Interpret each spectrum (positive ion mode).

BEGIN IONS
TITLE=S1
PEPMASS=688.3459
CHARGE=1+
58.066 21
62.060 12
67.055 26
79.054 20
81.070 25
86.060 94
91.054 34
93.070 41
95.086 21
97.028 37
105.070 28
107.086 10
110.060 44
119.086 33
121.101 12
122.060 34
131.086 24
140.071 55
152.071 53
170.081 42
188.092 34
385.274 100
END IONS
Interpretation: Tentatively CCC=CCC=CCC=CCC=CCC=CCC=CCCC(=O)OC(CO)COP(=O)(O)OCCNCC1(O)OCC(O)C(O)C1O or a related isomer (C33H54NO12P, [M+H]+). (p = 0.51). RT = 5.9 min.
Possible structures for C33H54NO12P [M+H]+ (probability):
- CCC=CCC=CCC=CCC=CCC=CCC=CCCC(=O)OCC(O)COP(=O)(O)OCCNCC1(O)OCC(O)C(O)C1O: 0.30
- CCC=CCC=CCC=CCC=CCC=CCC=CCCC(=O)OC(CO)COP(=O)(O)OCCNCC1(O)OCC(O)C(O)C1O: 0.29
- other: 0.41
Peak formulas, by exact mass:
- 385.274 C25H37O3+
- 188.092 C8H14NO4+
- 170.081 C8H12NO3+
- 152.071 C8H10NO2+
- 140.071 C7H10NO2+
- 131.086 C10H11+
- 122.060 C7H8NO+
- 121.101 C9H13+
- 119.086 C9H11+
- 110.060 C6H8NO+
- 107.086 C8H11+
- 105.070 C8H9+
- 97.028 C5H5O2+
- 95.086 C7H11+
- 93.070 C7H9+
- 91.054 C7H7+
- 86.060 C4H8NO+
- 81.070 C6H9+
- 79.054 C6H7+
- 67.055 C5H7+
- 62.060 C2H8NO+
- 58.066 C3H8N+

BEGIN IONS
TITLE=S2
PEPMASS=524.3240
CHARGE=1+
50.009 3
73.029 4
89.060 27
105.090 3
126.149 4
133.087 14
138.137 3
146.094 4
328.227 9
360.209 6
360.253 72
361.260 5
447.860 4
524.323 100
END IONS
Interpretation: Tentative composition C28H46NO8+. (p = 0.64). RT = 4.0 min.
Peak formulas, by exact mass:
- 524.323 C28H46NO8+ (precursor)
- 361.260 C19H37O6+
- 360.253 C22H34NO3+
- 328.227 C21H30NO2+
- 105.090 C5H13O2+
- 73.029 C3H5O2+

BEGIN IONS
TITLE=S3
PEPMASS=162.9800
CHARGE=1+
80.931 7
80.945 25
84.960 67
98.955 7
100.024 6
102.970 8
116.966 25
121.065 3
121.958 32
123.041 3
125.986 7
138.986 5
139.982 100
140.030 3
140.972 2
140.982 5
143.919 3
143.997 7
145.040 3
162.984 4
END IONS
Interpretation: Likely inorganic or metal-containing ion. (p = 0.80). RT = 0.2 min

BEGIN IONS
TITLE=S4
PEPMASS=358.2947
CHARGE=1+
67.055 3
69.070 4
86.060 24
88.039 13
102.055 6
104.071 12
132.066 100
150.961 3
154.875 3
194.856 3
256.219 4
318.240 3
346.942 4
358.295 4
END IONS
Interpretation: Tentative composition C20H40NO4+. This scan alone may not settle the call. (p = 0.74). RT = 5.9 min.
Peak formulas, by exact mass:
- 358.295 C20H40NO4+ (precursor)
- 132.066 C5H10NO3+
- 104.071 C4H10NO2+
- 102.055 C4H8NO2+
- 88.039 C3H6NO2+
- 86.060 C4H8NO+
- 69.070 C5H9+

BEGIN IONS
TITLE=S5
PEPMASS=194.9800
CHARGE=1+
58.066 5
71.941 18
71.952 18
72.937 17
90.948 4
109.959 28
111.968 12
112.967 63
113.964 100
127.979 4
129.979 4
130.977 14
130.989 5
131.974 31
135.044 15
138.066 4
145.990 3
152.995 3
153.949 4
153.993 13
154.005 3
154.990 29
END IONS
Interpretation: Likely inorganic or metal-containing ion. (p = 0.80). RT = 5.9 min

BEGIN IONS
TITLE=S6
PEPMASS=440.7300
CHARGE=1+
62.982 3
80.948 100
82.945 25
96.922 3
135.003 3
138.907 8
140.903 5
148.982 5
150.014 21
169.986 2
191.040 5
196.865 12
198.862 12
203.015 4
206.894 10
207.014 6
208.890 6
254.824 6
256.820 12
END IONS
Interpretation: Likely inorganic or metal-containing ion. (p = 0.65). RT = 0.3 min

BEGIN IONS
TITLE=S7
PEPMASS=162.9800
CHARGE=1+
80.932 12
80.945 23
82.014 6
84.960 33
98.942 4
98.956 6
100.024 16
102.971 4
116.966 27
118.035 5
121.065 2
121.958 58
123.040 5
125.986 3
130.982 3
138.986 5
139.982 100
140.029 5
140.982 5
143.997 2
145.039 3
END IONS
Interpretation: Likely inorganic or metal-containing ion. (p = 0.80). RT = 2.4 min

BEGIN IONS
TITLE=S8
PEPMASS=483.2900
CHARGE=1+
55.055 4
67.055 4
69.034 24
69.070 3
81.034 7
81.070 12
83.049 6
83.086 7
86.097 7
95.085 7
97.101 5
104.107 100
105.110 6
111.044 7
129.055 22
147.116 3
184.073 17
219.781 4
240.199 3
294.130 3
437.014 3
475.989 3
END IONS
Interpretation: By mass alone: 129.055 C6H9O3+, 111.044 C6H7O2+, 104.107 C5H14NO+, 97.101 C7H13+, 95.085 C7H11+, 86.097 C5H12N+, 83.086 C6H11+, 83.049 C5H7O+, 81.070 C6H9+, 81.034 C5H5O+, 69.034 C4H5O+. Often a marker: 104.107 (choline); isomers are possible. Tentative formulas, best first: C21H43N2O10+, score 0.08. RT = 6.4 min

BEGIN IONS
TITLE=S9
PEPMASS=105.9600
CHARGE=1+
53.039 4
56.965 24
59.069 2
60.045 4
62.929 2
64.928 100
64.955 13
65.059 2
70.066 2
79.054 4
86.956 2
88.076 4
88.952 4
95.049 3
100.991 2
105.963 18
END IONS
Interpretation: Likely inorganic or metal-containing ion. (p = 0.80). RT = 0.8 min

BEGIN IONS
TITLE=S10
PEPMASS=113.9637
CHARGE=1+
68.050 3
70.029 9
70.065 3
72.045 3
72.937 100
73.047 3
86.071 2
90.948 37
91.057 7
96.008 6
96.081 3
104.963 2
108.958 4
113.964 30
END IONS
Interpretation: Likely iron adduct ion: FeC2H4NO+. (p = 0.97). RT = 0.3 min

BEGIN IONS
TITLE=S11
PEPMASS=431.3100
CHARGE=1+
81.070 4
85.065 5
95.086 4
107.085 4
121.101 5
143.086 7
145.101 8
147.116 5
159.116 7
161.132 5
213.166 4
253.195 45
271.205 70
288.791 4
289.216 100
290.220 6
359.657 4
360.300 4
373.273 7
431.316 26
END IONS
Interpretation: By mass alone: 161.132 C12H17+, 159.116 C12H15+, 145.101 C11H13+, 143.086 C11H11+, 121.101 C9H13+, 85.065 C5H9O+. Tentative formulas, best first: C22H43N2O6+, score 0.17. RT = 5.8 min

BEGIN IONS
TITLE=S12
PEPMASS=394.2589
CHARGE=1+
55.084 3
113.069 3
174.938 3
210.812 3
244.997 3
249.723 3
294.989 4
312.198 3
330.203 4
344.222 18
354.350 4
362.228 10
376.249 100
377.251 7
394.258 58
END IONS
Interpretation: Ion formula C22H36NO5+; adduct and structure open. This scan alone may not settle the call. (p = 0.98). RT = 4.5 min.
Peak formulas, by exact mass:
- 394.258 C22H36NO5+ (precursor)
- 376.249 C22H34NO4+
- 344.222 C21H30NO3+

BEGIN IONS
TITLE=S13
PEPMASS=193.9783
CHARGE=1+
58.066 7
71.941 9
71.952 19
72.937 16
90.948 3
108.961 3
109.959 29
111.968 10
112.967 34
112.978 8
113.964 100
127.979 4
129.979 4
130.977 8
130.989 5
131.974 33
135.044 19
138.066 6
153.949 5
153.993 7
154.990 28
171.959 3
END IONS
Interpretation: Likely inorganic or metal-containing ion. (p = 0.80). RT = 4.4 min

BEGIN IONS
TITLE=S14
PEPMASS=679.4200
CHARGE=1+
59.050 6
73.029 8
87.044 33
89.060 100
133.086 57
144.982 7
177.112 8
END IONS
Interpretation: By mass alone: 133.086 C6H13O3+, 89.060 C4H9O2+, 87.044 C4H7O2+, 73.029 C3H5O2+, 59.050 C3H7O+. Often a marker: 133.086 (polyethylene glycol unit), 89.060 (polyethylene glycol unit); isomers are possible. RT = 4.1 min

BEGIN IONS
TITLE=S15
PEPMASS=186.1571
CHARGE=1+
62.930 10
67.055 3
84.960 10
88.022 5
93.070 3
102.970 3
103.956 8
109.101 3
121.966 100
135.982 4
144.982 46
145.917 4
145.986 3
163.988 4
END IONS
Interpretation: Tentative composition C11H21O2+. The selected precursor is its M+1 isotope peak. RT = 4.4 min

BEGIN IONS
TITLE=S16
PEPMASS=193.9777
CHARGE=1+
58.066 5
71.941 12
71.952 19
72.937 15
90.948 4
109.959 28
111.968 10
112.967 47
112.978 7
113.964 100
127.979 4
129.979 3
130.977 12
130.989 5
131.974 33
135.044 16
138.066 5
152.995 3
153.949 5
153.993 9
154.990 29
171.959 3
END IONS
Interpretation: Likely inorganic or metal-containing ion. (p = 0.80). RT = 5.2 min

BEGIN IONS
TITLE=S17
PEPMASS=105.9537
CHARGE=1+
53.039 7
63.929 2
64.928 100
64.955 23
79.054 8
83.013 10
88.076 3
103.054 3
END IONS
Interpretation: Likely inorganic or metal-containing ion. (p = 0.80). RT = 3.1 min

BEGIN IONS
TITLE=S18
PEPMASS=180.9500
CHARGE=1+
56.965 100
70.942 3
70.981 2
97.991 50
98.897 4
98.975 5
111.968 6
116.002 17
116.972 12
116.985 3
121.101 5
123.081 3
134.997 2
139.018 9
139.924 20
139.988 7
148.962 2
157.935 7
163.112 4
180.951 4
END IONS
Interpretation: Likely inorganic or metal-containing ion. (p = 0.80). RT = 2.8 min

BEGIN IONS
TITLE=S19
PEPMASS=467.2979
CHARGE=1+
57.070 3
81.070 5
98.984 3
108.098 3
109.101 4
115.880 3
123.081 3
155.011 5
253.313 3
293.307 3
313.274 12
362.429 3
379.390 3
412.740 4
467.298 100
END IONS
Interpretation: Tentative composition C24H44NaO7+. Another ion of the same compound would help confirm this. (p = 0.88). RT = 6.5 min.
Peak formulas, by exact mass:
- 467.298 C24H44NaO7+ (precursor)
- 313.274 C19H37O3+
- 123.081 C8H11O+
- 109.101 C8H13+
- 81.070 C6H9+
- 57.070 C4H9+

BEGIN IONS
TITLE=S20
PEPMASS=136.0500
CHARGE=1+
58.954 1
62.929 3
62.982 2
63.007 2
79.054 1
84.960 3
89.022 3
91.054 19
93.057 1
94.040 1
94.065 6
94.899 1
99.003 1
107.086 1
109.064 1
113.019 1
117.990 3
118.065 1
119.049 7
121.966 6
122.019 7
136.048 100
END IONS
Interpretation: By mass alone: 94.040 C4H4N3+, 91.054 C7H7+. Often a marker: 91.054 (benzyl or tropylium); isomers are possible. RT = 0.3 min

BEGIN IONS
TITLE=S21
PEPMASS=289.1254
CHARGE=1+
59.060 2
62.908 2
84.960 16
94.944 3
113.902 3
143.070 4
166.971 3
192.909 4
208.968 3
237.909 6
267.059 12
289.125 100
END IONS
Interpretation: Ion formula C11H22NaO7+; adduct and structure open. Another ion of the same compound would help confirm this. RT = 2.2 min

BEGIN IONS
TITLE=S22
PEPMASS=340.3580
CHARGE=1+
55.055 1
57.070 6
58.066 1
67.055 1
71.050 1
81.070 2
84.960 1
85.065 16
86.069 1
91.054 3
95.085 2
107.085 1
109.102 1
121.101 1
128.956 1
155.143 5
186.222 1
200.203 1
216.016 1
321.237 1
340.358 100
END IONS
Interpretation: Likely formula C22H46NO ([M]+, ion C22H46NO+). (p = 0.85). RT = 6.1 min.
Peak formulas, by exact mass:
- 340.358 C22H46NO+ (precursor)
- 186.222 C12H28N+
- 155.143 C10H19O+
- 121.101 C9H13+
- 109.102 C8H13+
- 107.085 C8H11+
- 95.085 C7H11+
- 85.065 C5H9O+
- 81.070 C6H9+
- 71.050 C4H7O+
- 67.055 C5H7+
- 58.066 C3H8N+
- 57.070 C4H9+

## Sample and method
Sample origin: Mus musculus
Instrument: Q Exactive
Health: healthy
Strain: C57BL/6N
Material: serum
Treatment: control (no sleep deprivation)
Method: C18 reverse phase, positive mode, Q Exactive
Extract: methanol-water (4:1)
Data set: ONR Primary - plasma
Repository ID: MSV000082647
